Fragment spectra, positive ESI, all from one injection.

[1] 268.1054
61.0686 | 9 / 92.0044 | 10 / 107.0516 | 8 / 110.0336 | 20 C4H4N3O+ / 117.0591 | 9 / 119.1459 | 10 / 134.0450 | 8 / 135.0302 | 85 C5H3N4O+
141.0894 | 9 / 152.0571 | 100 C5H6N5O+ / 152.9529 | 9 / 153.0390 | 30 C5H5N4O2+ / 153.0606 | 19 / 154.0415 | 9
-> C10H14N5O4+; most likely C10H13N5O4 as [M+H]+. No structure assigned. Elutes at 61 s.
Ranked candidates for C10H13N5O4 [M+H]+: Nc1nc(=O)c2ncn(C3OC(CO)CC3O)c2[nH]1 13%; Oxetanocin G, N=c1nc(O)c2ncn(C3OC(CO)C3CO)c2[nH]1 5%; 2'-Deoxyguanosine, N=c1nc(O)c2ncn(C3CC(O)C(CO)O3)c2[nH]1 3%; something else 79%

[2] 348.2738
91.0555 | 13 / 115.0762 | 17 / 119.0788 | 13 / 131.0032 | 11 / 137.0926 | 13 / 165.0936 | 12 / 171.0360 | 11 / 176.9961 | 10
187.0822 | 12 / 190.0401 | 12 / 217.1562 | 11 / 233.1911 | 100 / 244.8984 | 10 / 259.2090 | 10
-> Fragments with one fitting formula: 115.0762 C6H11O2+. Candidate ion formulas, none certain: C18H38NO5+ 0.15. Elutes at 294 s.

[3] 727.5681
125.0075 | 8 / 162.1767 | 8 / 175.9343 | 10 / 184.0736 | 100 / 185.0767 | 8 / 225.1280 | 8 C16H17O+ / 247.2460 | 9 / 401.2399 | 9
542.4841 | 11 / 543.4835 | 17 / 593.5620 | 8 C37H73N2O3+ / 666.4801 | 23 / 668.4930 | 16 / 669.5121 | 21
-> A weak lead: SM 36:3;O2, C41H79N2O6P, [M+H]+. This scan alone may not settle the call. Elutes at 492 s.

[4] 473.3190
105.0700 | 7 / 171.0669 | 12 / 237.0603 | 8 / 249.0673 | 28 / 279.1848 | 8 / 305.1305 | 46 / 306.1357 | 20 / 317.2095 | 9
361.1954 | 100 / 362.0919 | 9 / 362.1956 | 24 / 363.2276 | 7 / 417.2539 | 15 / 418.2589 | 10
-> Composition C29H46O3P+; not identified further. This scan alone may not settle the call. Elutes at 585 s.

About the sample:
Organism listed for the study: Homo sapiens
Acquired on: maXis
Preparation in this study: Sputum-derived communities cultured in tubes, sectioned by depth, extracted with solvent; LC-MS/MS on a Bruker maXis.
Run details: material: sputum culture section
Study: 3D WinCF Tubes
Keywords: cystic fibrosis
